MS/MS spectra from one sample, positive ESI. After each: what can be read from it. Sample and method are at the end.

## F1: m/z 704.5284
81.0701 <7> [C6H9+]
83.0858 <5> [C6H11+]
95.0855 <8> [C7H11+]
97.1014 <5> [C7H13+]
109.1015 <5> [C8H13+]
111.1167 <2>
123.1167 <2>
184.0735 <6>
244.2274 <12> [C14H30NO2+]
254.2846 <5> [C17H36N+]
266.2847 <27> [C18H36N+]
284.2949 <28> [C18H38NO+]
492.4780 <9> [C32H62NO2+]
510.4883 <100> [C32H64NO3+ (C6H10O7 lost)]
524.5041 <3>
528.4983 <23> [C32H66NO4+ (C6H8O6 lost)]
563.5012 <3>
617.5526 <11>
630.5869 <5>
686.5181 <4>
Annotation: [M+H]+ of C38H73NO10; a weak lead is Alpha-Galactouronosylceramide II, CCCCCCCCCCCCCCCC(O)C(COC1OC(C(=O)O)C(O)C(O)C1O)NC(=O)C(O)CCCCCCCCCCCC or something close to it. Likely class: Sphingolipids. Estimated probability 0.56. Retention 8.7 min.
Structure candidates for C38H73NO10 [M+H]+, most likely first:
- 0.56 Alpha-Galactouronosylceramide II, CCCCCCCCCCCCCCCC(O)C(COC1OC(C(=O)O)C(O)C(O)C1O)NC(=O)C(O)CCCCCCCCCCCC
- 0.44 other

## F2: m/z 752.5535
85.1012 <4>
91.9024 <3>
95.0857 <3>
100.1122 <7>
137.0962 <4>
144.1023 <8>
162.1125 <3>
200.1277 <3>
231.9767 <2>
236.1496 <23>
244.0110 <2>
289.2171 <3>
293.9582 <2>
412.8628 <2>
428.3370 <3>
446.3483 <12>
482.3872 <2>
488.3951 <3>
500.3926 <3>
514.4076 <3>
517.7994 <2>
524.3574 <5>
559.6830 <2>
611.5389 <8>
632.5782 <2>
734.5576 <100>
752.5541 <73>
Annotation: Fragments with one fitting formula: 144.1023 C7H14NO2+, 100.1122 C6H14N+. Retention 8.5 min.

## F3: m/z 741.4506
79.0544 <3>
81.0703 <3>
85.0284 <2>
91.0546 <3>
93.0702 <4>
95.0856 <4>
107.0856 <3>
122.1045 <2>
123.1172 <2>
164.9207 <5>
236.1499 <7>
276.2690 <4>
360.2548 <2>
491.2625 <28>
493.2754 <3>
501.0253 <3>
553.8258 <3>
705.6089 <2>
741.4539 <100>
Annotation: Fragments with one fitting formula: 123.1172 C9H15+, 107.0856 C8H11+, 95.0856 C7H11+, 93.0702 C7H9+, 91.0546 C7H7+, 85.0284 C4H5O2+, 81.0703 C6H9+, 79.0544 C6H7+. Retention 8.4 min.

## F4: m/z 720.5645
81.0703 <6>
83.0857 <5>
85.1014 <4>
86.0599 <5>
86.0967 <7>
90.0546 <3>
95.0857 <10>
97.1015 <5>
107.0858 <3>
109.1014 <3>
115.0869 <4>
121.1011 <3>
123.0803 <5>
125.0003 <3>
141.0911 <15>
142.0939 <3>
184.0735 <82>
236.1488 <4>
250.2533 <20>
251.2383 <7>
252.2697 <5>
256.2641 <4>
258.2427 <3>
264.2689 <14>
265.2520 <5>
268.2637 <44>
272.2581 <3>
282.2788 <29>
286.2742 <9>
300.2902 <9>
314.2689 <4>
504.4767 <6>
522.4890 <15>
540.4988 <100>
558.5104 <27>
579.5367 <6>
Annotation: Precursor loses C6H10O5 to 558.5104, C6H12O6 to 540.4988. Fragments with one fitting formula: 97.1015 C7H13+, 95.0857 C7H11+, 86.0967 C5H12N+, 86.0599 C4H8NO+, 83.0857 C6H11+, 81.0703 C6H9+. Retention 8.7 min.

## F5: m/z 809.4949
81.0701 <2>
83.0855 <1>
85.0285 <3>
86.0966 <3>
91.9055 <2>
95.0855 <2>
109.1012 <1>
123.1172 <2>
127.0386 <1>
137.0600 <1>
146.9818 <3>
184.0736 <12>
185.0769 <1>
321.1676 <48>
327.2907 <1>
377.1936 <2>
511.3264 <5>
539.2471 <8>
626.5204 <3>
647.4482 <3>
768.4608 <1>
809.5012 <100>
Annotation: Fragments with one fitting formula: 95.0855 C7H11+, 86.0966 C5H12N+, 85.0285 C4H5O2+. Retention 8.2 min.

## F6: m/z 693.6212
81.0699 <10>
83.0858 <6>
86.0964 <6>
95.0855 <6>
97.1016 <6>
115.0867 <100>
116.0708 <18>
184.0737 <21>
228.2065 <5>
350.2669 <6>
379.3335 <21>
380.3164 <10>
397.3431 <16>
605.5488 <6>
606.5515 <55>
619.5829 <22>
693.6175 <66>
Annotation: Fragments with one fitting formula: 116.0708 C5H10NO2+, 115.0867 C5H11N2O+, 97.1016 C7H13+, 95.0855 C7H11+, 86.0964 C5H12N+, 83.0858 C6H11+, 81.0699 C6H9+. Retention 8.2 min.

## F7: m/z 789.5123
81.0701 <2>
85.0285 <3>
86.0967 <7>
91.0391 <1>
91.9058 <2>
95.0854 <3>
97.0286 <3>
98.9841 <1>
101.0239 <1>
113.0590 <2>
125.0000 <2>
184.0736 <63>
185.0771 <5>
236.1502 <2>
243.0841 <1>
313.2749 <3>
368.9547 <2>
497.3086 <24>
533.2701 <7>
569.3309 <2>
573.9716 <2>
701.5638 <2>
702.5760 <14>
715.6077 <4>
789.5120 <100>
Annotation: Fragments with one fitting formula: 97.0286 C5H5O2+, 86.0967 C5H12N+, 85.0285 C4H5O2+. Retention 8.8 min.

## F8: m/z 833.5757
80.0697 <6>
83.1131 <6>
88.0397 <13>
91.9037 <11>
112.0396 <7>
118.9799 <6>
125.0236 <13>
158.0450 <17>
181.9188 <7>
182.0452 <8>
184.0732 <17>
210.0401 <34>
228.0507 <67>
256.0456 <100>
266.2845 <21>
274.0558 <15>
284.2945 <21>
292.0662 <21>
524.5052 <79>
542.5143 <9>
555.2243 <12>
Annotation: Fragments with one fitting formula: 125.0236 C6H5O3+, 112.0396 C5H6NO2+, 88.0397 C3H6NO2+. Retention 8.6 min.

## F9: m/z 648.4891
76.0532 <4>
79.0544 <4> [C6H7+]
81.0701 <14> [C6H9+]
83.0856 <12> [C6H11+]
91.9054 <10>
93.0700 <8> [C7H9+]
95.0486 <5> [C6H7O+]
95.0856 <21> [C7H11+]
97.1011 <8> [C7H13+]
107.0855 <9> [C8H11+]
109.1013 <9> [C8H13+]
121.1010 <8> [C9H13+]
123.1168 <8> [C9H15+]
124.0066 <36> [C2H6NO3S+]
133.1012 <7> [C10H13+]
142.9392 <9>
149.1329 <5> [C11H17+]
150.0220 <25> [C4H8NO3S+]
154.0171 <14> [C3H8NO4S+]
159.0500 <5>
163.1394 <5>
164.9208 <29>
258.2434 <7> [C15H32NO2+]
290.2849 <51> [C20H36N+]
292.3002 <13> [C20H38N+]
299.2596 <12> [C18H35O3+]
302.1782 <7> [C15H28NO3S+]
304.9348 <5>
329.6513 <6>
372.2564 <59> [C20H38NO3S+]
390.2683 <100> [C20H40NO4S+]
521.8454 <6>
607.3987 <8>
612.4661 <33> [C35H66NO5S+ (2 H2O lost)]
630.4745 <41> [C35H68NO6S+ (H2O lost)]
Annotation: Ion C35H70NO7S+, likely [M+H]+ of C35H69NO7S; structure open. Estimated probability 0.79. Retention 8.6 min.

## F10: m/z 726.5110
81.0702 <7> [C6H9+]
91.9048 <7>
95.0856 <7> [C7H11+]
144.1015 <5> [C7H14NO2+]
177.2119 <4>
236.1504 <30> [C10H22NO5+]
335.2625 <6> [C24H33N+•]
456.3694 <8> [C26H50NO5+]
488.3967 <5> [C27H54NO6+]
550.4811 <34> [C32H65NNaO4+ (C6H8O6 lost)]
643.8994 <5>
667.5035 <9>
708.5787 <6>
726.5167 <100> [C38H73NNaO10+ precursor]
Annotation: [M+Na]+ of C38H73NO10; a weak lead is Alpha-Galactouronosylceramide II, CCCCCCCCCCCCCCCC(O)C(COC1OC(C(=O)O)C(O)C(O)C1O)NC(=O)C(O)CCCCCCCCCCCC or something close to it. Another ion of the same compound would help confirm this. Estimated probability 0.58. Retention 8.8 min.

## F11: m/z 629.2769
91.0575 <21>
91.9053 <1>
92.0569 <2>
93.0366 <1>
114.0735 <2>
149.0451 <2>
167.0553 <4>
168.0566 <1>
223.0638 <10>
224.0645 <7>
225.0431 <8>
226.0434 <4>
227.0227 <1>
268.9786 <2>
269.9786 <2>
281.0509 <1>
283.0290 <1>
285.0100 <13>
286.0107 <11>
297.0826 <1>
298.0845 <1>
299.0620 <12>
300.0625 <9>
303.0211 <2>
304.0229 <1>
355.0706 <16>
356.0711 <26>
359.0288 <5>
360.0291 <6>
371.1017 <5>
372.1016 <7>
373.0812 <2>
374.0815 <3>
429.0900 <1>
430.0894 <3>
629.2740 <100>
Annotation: Likely siloxane background ion. Estimated probability 0.95. Retention 8.6 min.

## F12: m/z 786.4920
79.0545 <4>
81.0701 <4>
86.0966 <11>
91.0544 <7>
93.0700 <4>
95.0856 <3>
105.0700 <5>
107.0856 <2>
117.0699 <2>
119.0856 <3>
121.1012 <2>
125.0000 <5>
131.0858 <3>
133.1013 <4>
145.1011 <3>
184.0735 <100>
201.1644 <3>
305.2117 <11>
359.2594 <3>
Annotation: Fragments with one fitting formula: 105.0700 C8H9+, 91.0544 C7H7+, 86.0966 C5H12N+. Retention 8.5 min.

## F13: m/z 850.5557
86.0965 <21> [C5H12N+]
91.9036 <4>
93.9592 <3>
146.9818 <5> [C2H5NaO4P+]
184.0734 <8>
387.2508 <5>
445.9025 <3>
667.4914 <100>
727.0948 <3>
791.4823 <25> [C42H73NaO10P+ (C3H9N lost)]
811.3626 <3>
850.5582 <10> [C45H82NNaO10P+ precursor]
Annotation: Ion formula probably C45H82NNaO10P+. Retention 8.4 min.

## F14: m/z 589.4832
79.0544 <7> [C6H7+]
81.0702 <21> [C6H9+]
83.0857 <10> [C6H11+]
85.1014 <15> [C6H13+]
91.0544 <8> [C7H7+]
91.9049 <12>
93.0700 <9> [C7H9+]
95.0856 <32> [C7H11+]
97.1013 <10> [C7H13+]
105.0699 <17> [C8H9+]
107.0860 <9> [C8H11+]
109.1014 <26> [C8H13+]
119.0857 <16> [C9H11+]
121.1015 <15> [C9H13+]
123.1179 <6> [C9H15+]
133.1012 <20> [C10H13+]
135.1172 <11> [C10H15+]
147.1170 <15> [C11H15+]
149.1327 <11> [C11H17+]
159.1169 <14> [C12H15+]
161.1329 <25> [C12H17+]
163.1486 <6> [C12H19+]
171.1171 <11> [C13H15+]
173.1335 <9> [C13H17+]
175.1484 <24> [C13H19+]
185.1335 <10> [C14H17+]
221.2257 <6> [C16H29+]
241.1958 <37> [C18H25+]
259.1801 <7>
259.2055 <43> [C18H27O+]
313.2738 <100> [C19H37O3+]
333.2425 <23> [C21H33O3+]
390.4370 <7>
454.8341 <6>
571.4736 <7> [C37H63O4+ (H2O lost)]
589.4914 <26>
Annotation: Ion C37H65O5+, likely [M+H]+ of C37H64O5; structure open. Likely class: Glycerolipids. Estimated probability 0.90. Retention 8.5 min.

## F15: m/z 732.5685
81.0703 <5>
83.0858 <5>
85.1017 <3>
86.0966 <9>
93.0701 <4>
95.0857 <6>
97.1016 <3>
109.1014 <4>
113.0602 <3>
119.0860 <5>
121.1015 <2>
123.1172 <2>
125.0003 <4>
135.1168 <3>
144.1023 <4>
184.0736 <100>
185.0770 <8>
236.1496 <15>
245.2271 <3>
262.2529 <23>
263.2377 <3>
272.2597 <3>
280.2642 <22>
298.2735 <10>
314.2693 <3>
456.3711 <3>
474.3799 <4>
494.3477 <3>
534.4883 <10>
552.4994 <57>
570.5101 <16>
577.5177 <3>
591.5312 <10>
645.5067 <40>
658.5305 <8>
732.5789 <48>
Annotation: Fragments with one fitting formula: 95.0857 C7H11+, 86.0966 C5H12N+, 83.0858 C6H11+, 81.0703 C6H9+. Retention 8.8 min.

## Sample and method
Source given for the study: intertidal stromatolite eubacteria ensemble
MS platform: Q Exactive
Preparation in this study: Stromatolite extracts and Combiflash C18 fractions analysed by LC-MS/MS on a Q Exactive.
Material: stromatolite
Flag: 3
Setting: intertidal pool
Study: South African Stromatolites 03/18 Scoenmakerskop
